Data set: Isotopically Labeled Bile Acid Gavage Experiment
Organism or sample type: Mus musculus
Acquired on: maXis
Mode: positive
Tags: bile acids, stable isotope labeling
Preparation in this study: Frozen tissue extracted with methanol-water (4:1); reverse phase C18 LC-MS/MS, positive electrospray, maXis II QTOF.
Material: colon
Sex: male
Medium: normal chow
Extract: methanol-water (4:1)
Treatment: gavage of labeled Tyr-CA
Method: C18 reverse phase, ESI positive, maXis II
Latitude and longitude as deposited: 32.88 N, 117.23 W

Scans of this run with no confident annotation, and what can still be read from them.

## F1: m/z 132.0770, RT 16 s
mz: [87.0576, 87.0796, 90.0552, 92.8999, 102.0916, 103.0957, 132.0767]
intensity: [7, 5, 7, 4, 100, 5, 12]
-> Tentative composition C4H10N3O2+. Much of the strong signal is not assigned to this ion.

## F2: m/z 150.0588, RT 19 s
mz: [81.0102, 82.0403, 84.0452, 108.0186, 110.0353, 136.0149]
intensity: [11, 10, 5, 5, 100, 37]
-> Tentative composition C5H12NO2S+. Much of the strong signal is not assigned to this ion.

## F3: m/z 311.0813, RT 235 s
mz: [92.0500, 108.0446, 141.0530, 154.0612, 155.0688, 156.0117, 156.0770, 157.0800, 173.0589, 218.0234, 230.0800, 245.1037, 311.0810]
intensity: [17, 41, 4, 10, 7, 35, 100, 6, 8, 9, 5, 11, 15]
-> Likely Sulfadimethoxine, COc1cc(NS(=O)(=O)c2ccc(N)cc2)nc(OC)n1 (C12H14N4O4S, [M+H]+). Class: Benzene and substituted derivatives. (p = 0.79).
Structure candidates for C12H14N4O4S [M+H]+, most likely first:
- Sulfadimethoxine, COc1cc(NS(=O)(=O)c2ccc(N)cc2)nc(OC)n1: 0.79
- sulphamoprine, COc1cc(OC)nc(NS(=O)(=O)c2ccc(N)cc2)n1: 0.09
- Sulfadoxine, COc1ncnc(NS(=O)(=O)c2ccc(N)cc2)c1OC: 0.05
- none of these: 0.07
Peak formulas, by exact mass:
- m/z 92.0500 C6H6N+
- m/z 108.0446 C6H6NO+
- m/z 154.0612 C6H8N3O2+
- m/z 156.0117 C6H6NO2S+
- m/z 156.0770 C6H10N3O2+
- m/z 218.0234 C6H8N3O4S+
- m/z 245.1037 C12H13N4O2+
- m/z 311.0810 C12H15N4O4S+ (precursor)

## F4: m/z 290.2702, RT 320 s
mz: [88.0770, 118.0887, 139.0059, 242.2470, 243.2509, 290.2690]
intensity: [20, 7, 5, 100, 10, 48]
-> Tentative composition C16H36NO3+.

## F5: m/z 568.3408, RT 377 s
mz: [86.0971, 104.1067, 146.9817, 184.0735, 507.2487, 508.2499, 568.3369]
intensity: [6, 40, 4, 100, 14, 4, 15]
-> Likely the lipid LPC 22:6 (C30H50NO7P, [M+H]+). (p = 0.83).
Peak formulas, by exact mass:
- m/z 86.0971 C5H12N+
- m/z 104.1067 C5H14NO+
- m/z 184.0735 C5H15NO4P+
- m/z 568.3369 C30H51NO7P+ (precursor)

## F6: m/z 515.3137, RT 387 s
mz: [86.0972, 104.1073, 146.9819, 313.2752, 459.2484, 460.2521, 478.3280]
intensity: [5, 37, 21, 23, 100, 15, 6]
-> No formula scored well. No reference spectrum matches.

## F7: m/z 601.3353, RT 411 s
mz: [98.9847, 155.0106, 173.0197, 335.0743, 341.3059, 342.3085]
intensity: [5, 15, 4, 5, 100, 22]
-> Likely the lipid LPI 18:0 (C27H53O12P, [M+H]+). (p = 0.78).
Peak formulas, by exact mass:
- m/z 98.9847 H4O4P+
- m/z 155.0106 C3H8O5P+
- m/z 335.0743 C9H20O11P+
- m/z 341.3059 C21H41O3+

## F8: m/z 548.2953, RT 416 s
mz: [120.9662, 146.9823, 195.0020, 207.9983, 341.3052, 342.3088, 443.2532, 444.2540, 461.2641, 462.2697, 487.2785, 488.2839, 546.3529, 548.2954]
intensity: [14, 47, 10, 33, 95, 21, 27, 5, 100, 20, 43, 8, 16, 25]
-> A weak lead: LPS 18:0, C24H48NO9P, [M+Na]+. (p = 0.65).
Peak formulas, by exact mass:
- m/z 146.9823 C2H5NaO4P+
- m/z 207.9983 C3H8NNaO6P+
- m/z 341.3052 C21H41O3+
- m/z 443.2532 C21H41NaO6P+
- m/z 461.2641 C21H43NaO7P+
- m/z 487.2785 C23H45NaO7P+
- m/z 548.2954 C24H48NNaO9P+ (precursor)

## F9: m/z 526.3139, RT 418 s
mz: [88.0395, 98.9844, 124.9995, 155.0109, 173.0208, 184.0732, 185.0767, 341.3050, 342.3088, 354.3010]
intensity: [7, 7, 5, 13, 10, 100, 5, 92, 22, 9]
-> A weak lead: LPS 18:0, C24H48NO9P, [M+H]+. (p = 0.58).
Peak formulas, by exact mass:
- m/z 88.0395 C3H6NO2+
- m/z 98.9844 H4O4P+
- m/z 124.9995 C2H6O4P+
- m/z 155.0109 C3H8O5P+
- m/z 173.0208 C3H10O6P+
- m/z 184.0732 C5H15NO4P+
- m/z 341.3050 C21H41O3+
- m/z 354.3010 C21H40NO3+

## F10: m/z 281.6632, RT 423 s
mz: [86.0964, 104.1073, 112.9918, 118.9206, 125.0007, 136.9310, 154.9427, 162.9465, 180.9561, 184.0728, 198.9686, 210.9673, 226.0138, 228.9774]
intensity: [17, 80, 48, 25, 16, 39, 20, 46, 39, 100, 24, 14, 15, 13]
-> No formula scored well. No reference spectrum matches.

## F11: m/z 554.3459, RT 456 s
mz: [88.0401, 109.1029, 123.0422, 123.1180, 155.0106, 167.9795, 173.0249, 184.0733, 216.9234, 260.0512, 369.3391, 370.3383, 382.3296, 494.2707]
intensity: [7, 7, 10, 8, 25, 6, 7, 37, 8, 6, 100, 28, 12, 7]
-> Tentative composition C26H53NO9P+. This spectrum alone may not be enough to confirm it.

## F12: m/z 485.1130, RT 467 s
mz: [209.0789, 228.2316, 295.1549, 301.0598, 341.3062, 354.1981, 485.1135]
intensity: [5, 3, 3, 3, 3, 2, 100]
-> Tentative composition C23H21F3N2NaO3S+. This ion alone may not settle the call.

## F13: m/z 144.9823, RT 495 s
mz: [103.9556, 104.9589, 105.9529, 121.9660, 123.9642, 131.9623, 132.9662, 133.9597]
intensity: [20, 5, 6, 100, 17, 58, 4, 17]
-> Reads as inorganic or metal-containing ion. (p = 0.80)

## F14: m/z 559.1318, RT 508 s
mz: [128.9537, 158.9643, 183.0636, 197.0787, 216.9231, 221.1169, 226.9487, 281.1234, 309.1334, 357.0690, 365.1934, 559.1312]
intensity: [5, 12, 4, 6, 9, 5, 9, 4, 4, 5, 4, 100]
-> Tentative composition C25H27N4O7S2+. This scan alone may not settle the call. (p = 0.70).
Structure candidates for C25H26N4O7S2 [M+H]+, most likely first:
- COc1cccc(C=NNC(=O)C2CN(S(=O)(=O)c3ccccc3)CCN2S(=O)(=O)c2ccccc2)c1O: 0.25
- none of these: 0.75
Peak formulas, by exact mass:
- m/z 183.0636 C7H9N3O3+•
- m/z 197.0787 C6H17N2OS2+
- m/z 221.1169 C13H17O3+
- m/z 309.1334 C16H21O6+
- m/z 365.1934 C22H27N3S+•
- m/z 559.1312 C25H27N4O7S2+ (precursor)

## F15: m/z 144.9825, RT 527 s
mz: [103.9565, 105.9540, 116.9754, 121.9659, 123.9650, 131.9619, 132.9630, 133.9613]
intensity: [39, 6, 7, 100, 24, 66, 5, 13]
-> Reads as inorganic or metal-containing ion. (p = 0.80)

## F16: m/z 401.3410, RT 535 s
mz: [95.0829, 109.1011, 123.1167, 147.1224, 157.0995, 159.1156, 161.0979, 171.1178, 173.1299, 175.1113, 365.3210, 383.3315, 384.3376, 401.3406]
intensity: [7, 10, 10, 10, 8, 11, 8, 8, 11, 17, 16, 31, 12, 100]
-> C27H45O2+; most likely C27H44O2 as [M+H]+. No structure assigned. Class: Steroids and steroid derivatives. (p = 0.81).
Structure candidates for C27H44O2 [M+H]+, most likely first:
- alfacalcidol, C=C1C(=CC=C2CCCC3(C)C2CCC3C(C)CCCC(C)C)CC(O)CC1O: 0.22
- 7-Oxocholesterol, CC(C)CCCC(C)C1CCC2C3C(=O)C=C4CC(O)CCC4(C)C3CCC12C: 0.13
- cholesta-5,7-dien-3beta,24S-diol, CC(C)C(O)CCC(C)C1CCC2C3=CC=C4CC(O)CCC4(C)C3CCC21C: 0.07
- none of these: 0.58
Peak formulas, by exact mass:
- m/z 109.1011 C8H13+
- m/z 123.1167 C9H15+
- m/z 171.1178 C13H15+
- m/z 175.1113 C12H15O+
- m/z 365.3210 C27H41+
- m/z 383.3315 C27H43O+
- m/z 401.3406 C27H45O2+ (precursor)

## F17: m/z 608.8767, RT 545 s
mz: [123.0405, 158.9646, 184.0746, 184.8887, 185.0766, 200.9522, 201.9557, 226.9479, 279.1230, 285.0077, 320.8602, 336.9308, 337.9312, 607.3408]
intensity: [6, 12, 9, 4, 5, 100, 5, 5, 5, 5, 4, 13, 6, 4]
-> Reads as inorganic or metal-containing ion. (p = 0.80)

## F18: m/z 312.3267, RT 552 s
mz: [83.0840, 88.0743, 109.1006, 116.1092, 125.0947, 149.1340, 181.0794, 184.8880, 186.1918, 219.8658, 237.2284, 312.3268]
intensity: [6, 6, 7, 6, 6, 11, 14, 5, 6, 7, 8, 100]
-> The ion is C20H42NO+. This scan alone may not settle the call.

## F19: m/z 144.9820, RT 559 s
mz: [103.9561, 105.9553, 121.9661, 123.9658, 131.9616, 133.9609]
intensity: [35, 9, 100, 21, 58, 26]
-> Reads as inorganic or metal-containing ion. (p = 0.80)

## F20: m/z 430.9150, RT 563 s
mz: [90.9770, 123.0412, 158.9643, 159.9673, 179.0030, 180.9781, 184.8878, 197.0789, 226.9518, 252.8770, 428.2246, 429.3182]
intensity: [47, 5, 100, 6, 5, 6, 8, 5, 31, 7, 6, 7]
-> Likely salt cluster ion: C6H6O12Na7+. (p = 0.84)

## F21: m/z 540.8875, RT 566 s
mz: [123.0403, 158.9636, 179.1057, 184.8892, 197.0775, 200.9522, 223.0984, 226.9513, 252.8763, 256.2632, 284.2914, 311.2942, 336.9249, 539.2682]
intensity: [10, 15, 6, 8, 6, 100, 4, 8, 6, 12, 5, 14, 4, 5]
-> Reads as inorganic or metal-containing ion. This scan alone may not settle the call. (p = 0.74)

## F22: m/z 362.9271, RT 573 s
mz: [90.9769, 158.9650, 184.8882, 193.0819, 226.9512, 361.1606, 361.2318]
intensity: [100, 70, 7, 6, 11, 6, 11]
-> Reads as inorganic or metal-containing ion. (p = 0.80)

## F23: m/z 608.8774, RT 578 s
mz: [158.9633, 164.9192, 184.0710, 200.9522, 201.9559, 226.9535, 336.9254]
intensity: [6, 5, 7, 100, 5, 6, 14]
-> Reads as inorganic or metal-containing ion. (p = 0.80)

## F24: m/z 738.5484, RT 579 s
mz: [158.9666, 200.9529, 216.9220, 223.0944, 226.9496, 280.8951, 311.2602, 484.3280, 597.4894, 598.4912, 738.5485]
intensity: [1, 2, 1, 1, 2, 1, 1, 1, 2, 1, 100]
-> Likely the lipid HexCer 34:1;O3 (C40H77NO9, [M+Na]+). This ion alone may not settle the call. (p = 0.88).
Peak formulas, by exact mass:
- m/z 223.0944 C10H16NaO4+
- m/z 311.2602 C19H35O3+
- m/z 484.3280 C26H46NO7+
- m/z 738.5485 C40H77NNaO9+ (precursor)

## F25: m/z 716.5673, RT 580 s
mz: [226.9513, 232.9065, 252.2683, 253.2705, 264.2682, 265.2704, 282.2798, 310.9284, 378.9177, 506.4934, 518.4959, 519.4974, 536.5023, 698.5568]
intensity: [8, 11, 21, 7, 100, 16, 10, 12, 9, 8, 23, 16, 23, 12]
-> Likely the lipid HexCer 34:1;O3 (C40H77NO9, [M+H]+). (p = 0.70).
Peak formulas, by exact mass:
- m/z 252.2683 C17H34N+
- m/z 264.2682 C18H34N+
- m/z 282.2798 C18H36NO+
- m/z 506.4934 C33H64NO2+
- m/z 518.4959 C34H64NO2+
- m/z 698.5568 C40H76NO8+

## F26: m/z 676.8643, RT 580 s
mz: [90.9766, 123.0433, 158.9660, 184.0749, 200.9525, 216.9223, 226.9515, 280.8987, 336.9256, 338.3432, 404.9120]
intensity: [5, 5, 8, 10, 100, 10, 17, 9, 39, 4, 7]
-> Reads as inorganic or metal-containing ion. (p = 0.80)

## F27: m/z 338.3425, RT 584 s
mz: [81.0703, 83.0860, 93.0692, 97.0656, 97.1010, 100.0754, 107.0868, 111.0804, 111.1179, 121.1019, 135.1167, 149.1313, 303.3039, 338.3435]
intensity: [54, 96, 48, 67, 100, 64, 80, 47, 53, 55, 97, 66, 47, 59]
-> C22H44NO+; most likely C22H43NO as [M+H]+. No structure assigned. Class: Fatty Acyls. (p = 0.96).
Peak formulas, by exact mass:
- m/z 81.0703 C6H9+
- m/z 83.0860 C6H11+
- m/z 93.0692 C7H9+
- m/z 97.0656 C6H9O+
- m/z 97.1010 C7H13+
- m/z 100.0754 C5H10NO+
- m/z 107.0868 C8H11+
- m/z 111.0804 C7H11O+
- m/z 111.1179 C8H15+
- m/z 121.1019 C9H13+
- m/z 135.1167 C10H15+
- m/z 338.3435 C22H44NO+ (precursor)

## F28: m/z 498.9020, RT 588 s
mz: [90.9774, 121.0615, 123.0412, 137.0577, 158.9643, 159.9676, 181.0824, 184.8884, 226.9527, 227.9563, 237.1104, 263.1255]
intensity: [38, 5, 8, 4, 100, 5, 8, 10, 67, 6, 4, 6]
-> Likely salt cluster ion: C7H3O10F6Na6+. (p = 0.96)

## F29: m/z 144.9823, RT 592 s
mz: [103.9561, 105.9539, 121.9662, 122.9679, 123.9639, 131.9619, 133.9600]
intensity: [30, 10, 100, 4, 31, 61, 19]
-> Reads as inorganic or metal-containing ion. (p = 0.80)
